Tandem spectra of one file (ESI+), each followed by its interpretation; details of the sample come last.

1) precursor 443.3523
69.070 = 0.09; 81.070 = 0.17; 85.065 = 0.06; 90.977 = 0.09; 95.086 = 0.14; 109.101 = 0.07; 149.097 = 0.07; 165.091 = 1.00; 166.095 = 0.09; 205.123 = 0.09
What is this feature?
C29H47O3+; most likely C29H46O3 as [M+H]+. No structure assigned. (p = 0.79). Elutes at 5.5 min.
Assigned peaks: 205.123 = C13H17O2+ | 165.091 = C10H13O2+ | 149.097 = C10H13O+ | 109.101 = C8H13+ | 95.086 = C7H11+ | 85.065 = C5H9O+ | 81.070 = C6H9+ | 69.070 = C5H9+
Candidates for C29H46O3 [M+H]+, with the chance of each: CC(C)=CCCC(C)=CCCC(C)=CCCC(C)(O)CCc1c(C)c(O)c(C)c(C)c1O: 0.17 | CC(C)=CCCC(C)=CCCC(C)=CCCC(C)(O)CCc1c(C)c(C)c(O)c(O)c1C: 0.05 | none of these: 0.78

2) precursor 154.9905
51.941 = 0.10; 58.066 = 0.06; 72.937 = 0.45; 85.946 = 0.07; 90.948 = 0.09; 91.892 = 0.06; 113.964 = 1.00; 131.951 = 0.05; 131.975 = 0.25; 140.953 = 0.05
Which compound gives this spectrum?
Likely inorganic or metal-containing ion. (p = 0.80). Elutes at 5.6 min.

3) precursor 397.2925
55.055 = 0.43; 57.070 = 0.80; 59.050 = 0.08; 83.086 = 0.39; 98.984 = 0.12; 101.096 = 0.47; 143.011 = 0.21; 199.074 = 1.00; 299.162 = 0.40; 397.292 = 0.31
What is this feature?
Small ions: 101.096 C6H13O+, 83.086 C6H11+, 59.050 C3H7O+, 57.070 C4H9+, 55.055 C4H7+. Candidate ion formulas, none certain: C21H42NaO5+ (score 0.15, explains 71%). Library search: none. Elutes at 5.6 min.

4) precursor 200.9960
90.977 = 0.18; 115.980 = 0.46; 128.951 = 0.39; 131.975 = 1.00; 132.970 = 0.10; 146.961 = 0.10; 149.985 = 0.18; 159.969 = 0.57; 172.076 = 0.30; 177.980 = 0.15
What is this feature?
Likely inorganic or metal-containing ion. (p = 0.80). Elutes at 5.6 min.

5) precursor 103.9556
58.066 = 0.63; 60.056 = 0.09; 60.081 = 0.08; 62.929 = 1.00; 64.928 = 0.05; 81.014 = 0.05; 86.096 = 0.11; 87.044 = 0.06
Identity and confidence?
No confident formula. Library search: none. Elutes at 5.6 min.

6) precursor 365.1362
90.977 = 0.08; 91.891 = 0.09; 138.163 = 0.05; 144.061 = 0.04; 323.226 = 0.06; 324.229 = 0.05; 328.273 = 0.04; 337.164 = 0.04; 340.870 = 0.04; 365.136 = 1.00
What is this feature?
Tentative composition C20H22NaO5+. A better scan would help confirm this. Elutes at 5.6 min.

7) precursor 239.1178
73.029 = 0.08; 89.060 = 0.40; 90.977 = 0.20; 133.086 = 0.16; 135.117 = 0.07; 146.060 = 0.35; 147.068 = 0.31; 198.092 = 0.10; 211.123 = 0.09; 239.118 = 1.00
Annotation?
Tentative composition C15H15N2O+. This spectrum alone may not be enough to confirm it. (p = 0.84). Elutes at 5.6 min.
Assigned peaks: 239.118 = precursor | 211.123 = C14H15N2+ | 198.092 = C13H12NO+ | 147.068 = C9H9NO+• | 146.060 = C9H8NO+

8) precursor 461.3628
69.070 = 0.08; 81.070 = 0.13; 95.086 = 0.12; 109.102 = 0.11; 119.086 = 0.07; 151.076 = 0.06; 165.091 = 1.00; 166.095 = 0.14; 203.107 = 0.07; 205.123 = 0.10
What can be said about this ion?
[M+H]+ of C29H48O4; a weak lead is 13'-carboxy-alpha-tocopherol, Cc1c(C)c2c(c(C)c1O)CCC(C)(CCCC(C)CCCC(C)CCCC(C)C(=O)O)O2 or something close to it. Likely class: Prenol lipids. (p = 0.52). Elutes at 5.6 min.
Assigned peaks: 205.123 = C13H17O2+ | 203.107 = C13H15O2+ | 165.091 = C10H13O2+ | 151.076 = C9H11O2+ | 119.086 = C9H11+ | 109.102 = C8H13+ | 95.086 = C7H11+ | 81.070 = C6H9+ | 69.070 = C5H9+
Candidates for C29H48O4 [M+H]+, with the chance of each: 13'-carboxy-alpha-tocopherol, Cc1c(C)c2c(c(C)c1O)CCC(C)(CCCC(C)CCCC(C)CCCC(C)C(=O)O)O2: 0.52 | none of these: 0.48

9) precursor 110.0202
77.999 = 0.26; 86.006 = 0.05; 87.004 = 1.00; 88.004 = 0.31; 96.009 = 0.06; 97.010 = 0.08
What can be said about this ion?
Reads as magnesium adduct ion (MgC2H4N3O+). (p = 0.91). Elutes at 5.6 min.

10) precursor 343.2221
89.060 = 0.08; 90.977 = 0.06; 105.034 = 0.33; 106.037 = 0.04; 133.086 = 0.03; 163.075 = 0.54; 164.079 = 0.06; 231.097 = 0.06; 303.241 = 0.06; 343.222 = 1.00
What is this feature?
Small ions: 133.086 C6H13O3+, 89.060 C4H9O2+. No confident formula. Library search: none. Elutes at 5.6 min.

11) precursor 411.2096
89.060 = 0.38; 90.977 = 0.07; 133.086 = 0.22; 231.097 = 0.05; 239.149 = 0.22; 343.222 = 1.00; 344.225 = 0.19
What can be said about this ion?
Small ions: 133.086 C6H13O3+, 89.060 C4H9O2+. Often a marker: 133.086 (polyethylene glycol unit), 89.060 (polyethylene glycol unit); isomers are possible. No confident formula. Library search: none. Elutes at 5.6 min.

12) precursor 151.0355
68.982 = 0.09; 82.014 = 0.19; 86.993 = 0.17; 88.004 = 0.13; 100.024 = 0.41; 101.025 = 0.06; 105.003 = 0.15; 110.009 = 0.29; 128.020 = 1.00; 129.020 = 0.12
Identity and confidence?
Reads as magnesium adduct ion (MgC5H7N2O2+). (p = 0.79). Elutes at 5.6 min.

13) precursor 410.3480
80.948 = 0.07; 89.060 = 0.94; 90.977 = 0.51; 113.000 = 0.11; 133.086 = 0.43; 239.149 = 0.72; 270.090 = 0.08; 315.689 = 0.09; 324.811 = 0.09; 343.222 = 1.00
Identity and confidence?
C21H48NO6+; most likely C21H44O6 as [M+NH4]+. No structure assigned. (p = 0.88). Elutes at 5.6 min.
Assigned peaks: 239.149 = C10H23O6+
Candidates for C21H44O6 [M+NH4]+, with the chance of each: 2-[2-[2-[2-(2-undecoxyethoxy)ethoxy]ethoxy]ethoxy]ethanol, CCCCCCCCCCCOCCOCCOCCOCCOCCO: 0.43 | CCCCCCCCCC(C)OCCOCCOCCOCCOCCO: 0.15 | CCCCCCCC(C)CCOCCOCCOCCOCCOCCO: 0.07 | none of these: 0.35

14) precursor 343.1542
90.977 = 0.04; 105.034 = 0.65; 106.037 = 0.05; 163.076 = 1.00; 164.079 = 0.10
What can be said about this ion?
Tentatively Di(propylene glycol) dibenzoate, CC(COCC(C)OC(=O)c1ccccc1)OC(=O)c1ccccc1 (C20H22O5, [M+H]+). Likely class: Benzene and substituted derivatives. (p = 0.60). Elutes at 5.6 min.
Assigned peaks: 163.076 = C10H11O2+ | 105.034 = C7H5O+
Candidates for C20H22O5 [M+H]+, with the chance of each: Di(propylene glycol) dibenzoate, CC(COCC(C)OC(=O)c1ccccc1)OC(=O)c1ccccc1: 0.60 | 2-(2-benzoyloxypropoxy)propyl benzoate, CC(COC(=O)c1ccccc1)OCC(C)OC(=O)c1ccccc1: 0.11 | 3-(3-benzoyloxypropoxy)propyl benzoate, O=C(OCCCOCCCOC(=O)c1ccccc1)c1ccccc1: 0.10 | 2-(1-benzoyloxypropan-2-yloxy)propyl benzoate, CC(COC(=O)c1ccccc1)OC(C)COC(=O)c1ccccc1: 0.09 | none of these: 0.10

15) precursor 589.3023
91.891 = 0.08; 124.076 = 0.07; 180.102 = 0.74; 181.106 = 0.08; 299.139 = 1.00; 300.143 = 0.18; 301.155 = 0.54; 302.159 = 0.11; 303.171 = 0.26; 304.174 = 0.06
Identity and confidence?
[M+H]+ of C33H40N4O6; a weak lead is C=CC1=C(C)C(Cc2[nH]c(Cc3[nH]c(C=C4NC(=O)C(C)=C4CC)c(C)c3CCC(=O)O)c(CCC(=O)O)c2C)NC1=O or something close to it. Likely class: Tetrapyrroles and derivatives. (p = 0.51). Elutes at 5.6 min.
Assigned peaks: 303.171 = C17H23N2O3+ | 301.155 = C17H21N2O3+ | 299.139 = C17H19N2O3+ | 180.102 = C10H14NO2+ | 124.076 = C7H10NO+

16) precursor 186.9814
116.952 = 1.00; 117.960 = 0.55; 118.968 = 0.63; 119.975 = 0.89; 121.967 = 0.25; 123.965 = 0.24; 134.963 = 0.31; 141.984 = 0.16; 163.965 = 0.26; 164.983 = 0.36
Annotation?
Likely inorganic or metal-containing ion. (p = 0.80). Elutes at 5.7 min.

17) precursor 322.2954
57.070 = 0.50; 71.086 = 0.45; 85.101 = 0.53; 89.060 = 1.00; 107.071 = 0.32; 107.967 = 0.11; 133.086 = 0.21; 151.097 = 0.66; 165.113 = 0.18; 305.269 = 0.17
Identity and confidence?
C17H40NO4+; most likely C17H36O4 as [M+NH4]+. No structure assigned. (p = 0.93). Elutes at 5.7 min.
Assigned peaks: 305.269 = C17H37O4+ | 165.113 = C7H17O4+ | 151.097 = C6H15O4+ | 107.071 = C4H11O3+ | 85.101 = C6H13+ | 71.086 = C5H11+ | 57.070 = C4H9+
Candidates for C17H36O4 [M+NH4]+, with the chance of each: 2-[2-(2-undecoxyethoxy)ethoxy]ethanol, CCCCCCCCCCCOCCOCCOCCO: 0.30 | 2-[2-[2-(8-methyldecoxy)ethoxy]ethoxy]ethanol, CCC(C)CCCCCCCOCCOCCOCCO: 0.11 | 2-[2-[2-(9-methyldecoxy)ethoxy]ethoxy]ethanol, CC(C)CCCCCCCCOCCOCCOCCO: 0.09 | 2-[2-[2-(4-methyldecoxy)ethoxy]ethoxy]ethanol, CCCCCCC(C)CCCOCCOCCOCCO: 0.05 | 2-[2-[2-(3-methyldecoxy)ethoxy]ethoxy]ethanol, CCCCCCCC(C)CCOCCOCCOCCO: 0.05 | none of these: 0.40

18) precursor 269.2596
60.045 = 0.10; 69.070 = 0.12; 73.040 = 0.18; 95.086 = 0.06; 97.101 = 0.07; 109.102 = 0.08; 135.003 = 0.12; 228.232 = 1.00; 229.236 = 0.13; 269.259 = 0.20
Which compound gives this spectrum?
Small ions: 109.102 C8H13+, 97.101 C7H13+, 95.086 C7H11+, 73.040 C2H5N2O+, 69.070 C5H9+, 60.045 C2H6NO+. Candidate ion formulas, none certain: C16H33N2O+ (score 0.17, explains 77%). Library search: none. Elutes at 5.7 min.

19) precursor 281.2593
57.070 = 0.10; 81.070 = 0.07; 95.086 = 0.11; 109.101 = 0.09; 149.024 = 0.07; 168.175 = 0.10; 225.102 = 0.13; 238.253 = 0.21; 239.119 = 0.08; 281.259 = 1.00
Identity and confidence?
Losses from the precursor: HNCO to 238.253. Small ions: 168.175 C11H22N+, 109.101 C8H13+, 95.086 C7H11+, 81.070 C6H9+, 57.070 C4H9+. No confident formula. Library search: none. Elutes at 5.8 min.

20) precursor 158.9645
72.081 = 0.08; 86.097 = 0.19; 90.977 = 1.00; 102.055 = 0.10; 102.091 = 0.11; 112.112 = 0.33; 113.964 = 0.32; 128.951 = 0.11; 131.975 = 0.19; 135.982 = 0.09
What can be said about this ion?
Likely inorganic or metal-containing ion. (p = 0.80). Elutes at 5.8 min.

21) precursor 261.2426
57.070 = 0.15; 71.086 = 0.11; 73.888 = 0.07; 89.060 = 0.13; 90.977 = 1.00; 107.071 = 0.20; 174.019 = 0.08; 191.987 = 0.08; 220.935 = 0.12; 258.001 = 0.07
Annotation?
Tentative composition C15H33O3+. Much of the strong signal is not assigned to this ion. Elutes at 5.8 min.

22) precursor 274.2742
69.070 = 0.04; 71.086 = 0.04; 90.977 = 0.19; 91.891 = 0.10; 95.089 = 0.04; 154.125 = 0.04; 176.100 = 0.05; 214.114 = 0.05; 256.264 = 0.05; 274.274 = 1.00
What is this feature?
C16H36NO2+; most likely C16H35NO2 as [M+H]+. No structure assigned. Elutes at 5.8 min.

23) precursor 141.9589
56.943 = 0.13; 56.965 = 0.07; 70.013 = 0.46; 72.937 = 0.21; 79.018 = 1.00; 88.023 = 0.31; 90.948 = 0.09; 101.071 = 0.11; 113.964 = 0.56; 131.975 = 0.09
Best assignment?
Likely inorganic or metal-containing ion. (p = 0.80). Elutes at 5.8 min.

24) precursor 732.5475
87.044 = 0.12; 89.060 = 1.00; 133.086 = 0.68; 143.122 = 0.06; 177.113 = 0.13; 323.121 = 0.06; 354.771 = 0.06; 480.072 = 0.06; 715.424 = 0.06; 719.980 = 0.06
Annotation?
[M+NH4]+ of C36H74O13; a weak lead is CCCCCCCCCCCCOCCOCCOCCOCCOCCOCCOCCOCCOCCOCCOCCOCCO or something close to it. (p = 0.57). Elutes at 5.8 min.
Assigned peaks: 177.113 = C8H17O4+ | 133.086 = C6H13O3+ | 89.060 = C4H9O2+ | 87.044 = C4H7O2+
Candidates for C36H74O13 [M+NH4]+, with the chance of each: CCCCCCCCCCCCOCCOCCOCCOCCOCCOCCOCCOCCOCCOCCOCCOCCO: 0.57 | CCCCCCCCCCCCC(O)COCCOCCOCCOCCOCCOCCOCCOCCOCCOCCOCCO: 0.03 | none of these: 0.40

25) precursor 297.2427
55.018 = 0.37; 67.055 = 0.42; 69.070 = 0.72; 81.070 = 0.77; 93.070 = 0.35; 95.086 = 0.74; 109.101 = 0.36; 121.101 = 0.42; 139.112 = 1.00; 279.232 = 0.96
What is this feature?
A weak lead: FA 18:2;O, C18H32O3, [M+H]+. (p = 0.69). Elutes at 5.8 min.
Assigned peaks: 279.232 = C18H31O2+ | 139.112 = C9H15O+ | 121.101 = C9H13+ | 109.101 = C8H13+ | 95.086 = C7H11+ | 93.070 = C7H9+ | 81.070 = C6H9+ | 69.070 = C5H9+ | 67.055 = C5H7+ | 55.018 = C3H3O+

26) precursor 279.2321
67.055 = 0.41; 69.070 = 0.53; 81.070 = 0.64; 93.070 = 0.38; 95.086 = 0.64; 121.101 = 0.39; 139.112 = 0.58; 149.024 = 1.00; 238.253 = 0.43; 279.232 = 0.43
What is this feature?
Composition C18H31O2+; not identified further. (p = 1.00). Elutes at 5.8 min.
Assigned peaks: 279.232 = precursor | 139.112 = C9H15O+ | 121.101 = C9H13+ | 95.086 = C7H11+ | 93.070 = C7H9+ | 81.070 = C6H9+ | 69.070 = C5H9+ | 67.055 = C5H7+

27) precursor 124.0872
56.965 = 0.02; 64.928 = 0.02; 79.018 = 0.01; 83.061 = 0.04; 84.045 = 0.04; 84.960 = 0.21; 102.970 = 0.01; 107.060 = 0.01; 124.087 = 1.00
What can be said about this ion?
Tentative composition C6H10N3+. This spectrum alone may not be enough to confirm it. Elutes at 5.8 min.

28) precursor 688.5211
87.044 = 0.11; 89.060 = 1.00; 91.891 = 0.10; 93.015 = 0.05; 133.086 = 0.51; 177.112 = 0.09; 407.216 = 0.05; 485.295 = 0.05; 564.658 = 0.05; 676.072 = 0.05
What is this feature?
[M+NH4]+ of C34H70O12; a weak lead is CCCCCCCCCCCCOCCOCCOCCOCCOCCOCCOCCOCCOCCOCCOCCO or something close to it. A better scan would help confirm this. (p = 0.51). Elutes at 5.8 min.
Assigned peaks: 177.112 = C8H17O4+ | 133.086 = C6H13O3+ | 89.060 = C4H9O2+ | 87.044 = C4H7O2+
Candidates for C34H70O12 [M+NH4]+, with the chance of each: CCCCCCCCCCCCOCCOCCOCCOCCOCCOCCOCCOCCOCCOCCOCCO: 0.32 | CCCCCCCOCCOCCOCCOCCOCCOCCOCCOCCOCCOCCOCCOCCCCC: 0.07 | CCCCCCOCCOCCOCCOCCOCCOCCOCCOCCOCCOCCOCCOCCCCCC: 0.06 | CCCCCCCCCOCCOCCOCCOCCOCCOCCOCCOCCOCCOCCOCCOCCC: 0.04 | CCCCCCCCOCCOCCOCCOCCOCCOCCOCCOCCOCCOCCOCCOCCCC: 0.03 | none of these: 0.48

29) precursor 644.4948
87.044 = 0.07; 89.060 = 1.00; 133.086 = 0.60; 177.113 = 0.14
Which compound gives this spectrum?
C32H70NO11+; most likely C32H66O11 as [M+NH4]+. No structure assigned. Likely class: Organooxygen compounds. (p = 0.89). Elutes at 5.9 min.
Assigned peaks: 177.113 = C8H17O4+ | 133.086 = C6H13O3+ | 89.060 = C4H9O2+ | 87.044 = C4H7O2+
Candidates for C32H66O11 [M+NH4]+, with the chance of each: CCCCCCCCCCCCOCCOCCOCCOCCOCCOCCOCCOCCOCCOCCO: 0.37 | CC(C)CC(C)CC(CC(C)C)OCCOCCOCCOCCOCCOCCOCCOCCOCCOCCO: 0.06 | CCCCCCCCCCC(C)OCCOCCOCCOCCOCCOCCOCCOCCOCCOCCO (in silico): 0.04 | none of these: 0.53

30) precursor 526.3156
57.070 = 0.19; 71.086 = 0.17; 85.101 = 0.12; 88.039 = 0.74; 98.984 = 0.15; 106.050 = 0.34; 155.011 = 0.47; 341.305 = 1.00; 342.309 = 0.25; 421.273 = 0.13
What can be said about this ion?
A weak lead: LPS 18:0, C24H48NO9P, [M+H]+. (p = 0.68). Elutes at 5.9 min.
Assigned peaks: 421.273 = C21H42O6P+ | 341.305 = C21H41O3+ | 155.011 = C3H8O5P+ | 106.050 = C3H8NO3+ | 98.984 = H4O4P+ | 88.039 = C3H6NO2+ | 85.101 = C6H13+ | 71.086 = C5H11+ | 57.070 = C4H9+

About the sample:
Source: Homo sapiens
Acquired on: Q Exactive
Study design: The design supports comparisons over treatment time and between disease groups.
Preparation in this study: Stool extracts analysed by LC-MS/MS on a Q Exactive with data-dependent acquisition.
Material: feces
Clinical group: inflammatory bowel disease
Time: week 3
Study: Untargeted Metabolomics Samples UCSD
